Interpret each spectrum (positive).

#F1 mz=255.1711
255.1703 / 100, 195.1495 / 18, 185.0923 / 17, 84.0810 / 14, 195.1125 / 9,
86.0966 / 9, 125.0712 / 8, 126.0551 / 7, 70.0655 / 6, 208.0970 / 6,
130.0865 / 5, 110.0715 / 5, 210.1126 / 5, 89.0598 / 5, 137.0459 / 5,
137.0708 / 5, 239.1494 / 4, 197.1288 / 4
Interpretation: Tentative formulas, best first: C13H23N2O3+ 0.20. Precursor loses C2H7N to 210.1126, C2H4O2 to 195.1495. By mass alone: 89.0598 C4H9O2+, 86.0966 C5H12N+, 84.0810 C5H10N+, 70.0655 C4H8N+. Possible markers: 89.0598 (polyethylene glycol unit), 86.0966 (leucine or isoleucine immonium), 84.0810 (lysine or pipecolate immonium). tR 29 s.

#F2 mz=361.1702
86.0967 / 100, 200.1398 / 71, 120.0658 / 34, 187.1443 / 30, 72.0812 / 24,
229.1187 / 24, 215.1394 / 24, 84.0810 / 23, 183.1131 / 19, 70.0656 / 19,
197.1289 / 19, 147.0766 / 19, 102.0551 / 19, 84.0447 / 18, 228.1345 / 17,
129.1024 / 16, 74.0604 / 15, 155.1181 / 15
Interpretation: Ion C14H25N4O7+, likely [M+H]+ of C14H24N4O7; structure open. This scan alone may not settle the call. Confidence 0.86. tR 30 s.
Peak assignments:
  m/z 70.0656 C4H8N+
  m/z 72.0812 C4H10N+
  m/z 74.0604 C3H8NO+
  m/z 84.0447 C4H6NO+
  m/z 84.0810 C5H10N+
  m/z 86.0967 C5H12N+
  m/z 102.0551 C4H8NO2+
  m/z 120.0658 C4H10NO3+
  m/z 129.1024 C6H13N2O+
  m/z 147.0766 C5H11N2O3+
  m/z 155.1181 C8H15N2O+
  m/z 183.1131 C9H15N2O2+
  m/z 187.1443 C9H19N2O2+
  m/z 197.1289 C10H17N2O2+
  m/z 200.1398 C9H18N3O2+
  m/z 215.1394 C10H19N2O3+
  m/z 228.1345 C10H18N3O3+
  m/z 229.1187 C10H17N2O4+

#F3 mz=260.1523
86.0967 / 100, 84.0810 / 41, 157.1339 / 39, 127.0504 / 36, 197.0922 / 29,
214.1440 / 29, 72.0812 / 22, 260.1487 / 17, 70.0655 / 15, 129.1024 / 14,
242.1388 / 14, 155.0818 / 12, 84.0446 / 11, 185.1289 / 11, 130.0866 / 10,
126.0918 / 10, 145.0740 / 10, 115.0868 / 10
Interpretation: By mass alone: 126.0918 C7H12NO+, 115.0868 C5H11N2O+, 86.0967 C5H12N+, 84.0810 C5H10N+, 84.0446 C4H6NO+, 72.0812 C4H10N+, 70.0655 C4H8N+. Possible markers: 86.0967 (leucine or isoleucine immonium), 84.0810 (lysine or pipecolate immonium), 70.0655 (proline immonium). tR 30 s.

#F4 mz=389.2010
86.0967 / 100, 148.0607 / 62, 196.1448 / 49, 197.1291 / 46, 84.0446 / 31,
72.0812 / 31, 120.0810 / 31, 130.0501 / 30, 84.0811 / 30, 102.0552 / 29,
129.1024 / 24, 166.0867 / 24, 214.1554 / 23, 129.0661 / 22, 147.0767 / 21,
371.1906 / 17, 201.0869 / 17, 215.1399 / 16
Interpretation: [M+H]+ of C16H28N4O7; a weak lead is Gln-Leu-Glu, CC(C)CC(NC(=O)C(N)CCC(N)=O)C(=O)NC(CCC(=O)O)C(=O)O or something close to it. This scan alone may not settle the call. Confidence 0.51. tR 30 s.
Peak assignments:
  m/z 72.0812 C4H10N+
  m/z 84.0446 C4H6NO+
  m/z 84.0811 C5H10N+
  m/z 86.0967 C5H12N+
  m/z 102.0552 C4H8NO2+
  m/z 120.0810 C8H10N+
  m/z 129.0661 C5H9N2O2+
  m/z 129.1024 C6H13N2O+
  m/z 130.0501 C5H8NO3+
  m/z 147.0767 C5H11N2O3+
  m/z 148.0607 C5H10NO4+
  m/z 166.0867 C9H12NO2+
  m/z 196.1448 C10H18N3O+
  m/z 197.1291 C10H17N2O2+
  m/z 201.0869 C8H13N2O4+
  m/z 214.1554 C10H20N3O2+
  m/z 215.1399 C10H19N2O3+
Ranked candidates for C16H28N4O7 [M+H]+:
  0.33 Gln-Leu-Glu, CC(C)CC(NC(=O)C(N)CCC(N)=O)C(=O)NC(CCC(=O)O)C(=O)O
  0.03 Gln-Ile-Glu, CCC(C)C(NC(=O)C(N)CCC(N)=O)C(=O)NC(CCC(=O)O)C(=O)O
  0.64 none of these

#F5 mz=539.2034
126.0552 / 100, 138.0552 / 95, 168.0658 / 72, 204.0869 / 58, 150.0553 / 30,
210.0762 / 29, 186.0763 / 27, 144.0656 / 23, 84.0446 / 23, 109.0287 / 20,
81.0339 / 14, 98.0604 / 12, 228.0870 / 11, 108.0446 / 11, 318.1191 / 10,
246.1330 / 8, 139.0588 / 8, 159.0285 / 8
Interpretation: By mass alone: 144.0656 C6H10NO3+, 98.0604 C5H8NO+, 84.0446 C4H6NO+, 81.0339 C5H5O+. Possible markers: 84.0446 (glutamate or glutamine fragment). tR 30 s.

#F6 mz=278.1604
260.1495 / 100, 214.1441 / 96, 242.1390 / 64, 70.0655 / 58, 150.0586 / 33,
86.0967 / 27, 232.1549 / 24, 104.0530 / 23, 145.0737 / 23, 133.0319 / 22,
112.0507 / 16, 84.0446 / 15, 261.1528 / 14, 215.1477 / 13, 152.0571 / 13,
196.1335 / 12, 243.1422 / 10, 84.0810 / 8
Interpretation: Best ion formula, uncertain: C12H24NO6+. Confidence 0.54. tR 31 s.
Peak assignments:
  m/z 70.0655 C4H8N+
  m/z 84.0446 C4H6NO+
  m/z 84.0810 C5H10N+
  m/z 86.0967 C5H12N+
  m/z 196.1335 C11H18NO2+ (loss of CH6O4)
  m/z 214.1441 C11H20NO3+ (loss of CH2O2 + H2O)
  m/z 232.1549 C11H22NO4+ (loss of CH2O2)
  m/z 242.1390 C12H20NO4+ (loss of 2 H2O)
  m/z 260.1495 C12H22NO5+ (loss of H2O)

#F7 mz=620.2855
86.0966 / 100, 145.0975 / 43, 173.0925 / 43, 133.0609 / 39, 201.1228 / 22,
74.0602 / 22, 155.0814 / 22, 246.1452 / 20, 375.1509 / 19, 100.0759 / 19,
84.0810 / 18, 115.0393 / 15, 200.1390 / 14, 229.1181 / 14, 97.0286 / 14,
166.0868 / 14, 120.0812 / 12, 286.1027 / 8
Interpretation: By mass alone: 120.0812 C8H10N+, 115.0393 C5H7O3+, 86.0966 C5H12N+, 84.0810 C5H10N+, 74.0602 C3H8NO+. Possible markers: 86.0966 (leucine or isoleucine immonium), 84.0810 (lysine or pipecolate immonium). tR 32 s.

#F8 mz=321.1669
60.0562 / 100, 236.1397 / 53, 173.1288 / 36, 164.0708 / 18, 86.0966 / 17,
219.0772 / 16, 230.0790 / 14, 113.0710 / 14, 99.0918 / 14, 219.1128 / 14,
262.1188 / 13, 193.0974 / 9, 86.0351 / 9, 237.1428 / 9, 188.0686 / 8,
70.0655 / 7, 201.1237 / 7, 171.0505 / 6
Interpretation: Tentative formulas, best first: C14H21N6O3+ 0.53. Top candidate: [M+H]+ of C14H20N6O3. Assuming C14H21N6O3+: main product ions: 262.1188 C13H16N3O3+, 236.1397 C12H18N3O2+, 219.1128 C12H15N2O2+, 219.0772 C11H11N2O3+, 201.1237 C9H17N2O3+, 193.0974 C10H13N2O2+, 173.1288 C8H17N2O2+, 171.0505 C5H7N4O3+, 164.0708 C9H10NO2+, 113.0710 C5H9N2O+, 99.0918 C5H11N2+, 86.0966 C5H12N+, 70.0655 C4H8N+. tR 34 s.

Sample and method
Source: Mus musculus
MS platform: Q Exactive
Preparation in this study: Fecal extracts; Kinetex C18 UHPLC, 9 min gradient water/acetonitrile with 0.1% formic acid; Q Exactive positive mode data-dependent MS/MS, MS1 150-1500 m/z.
Material: feces
Strain: C57BL/6N
Method: C18 UHPLC, Q Exactive, positive mode
Data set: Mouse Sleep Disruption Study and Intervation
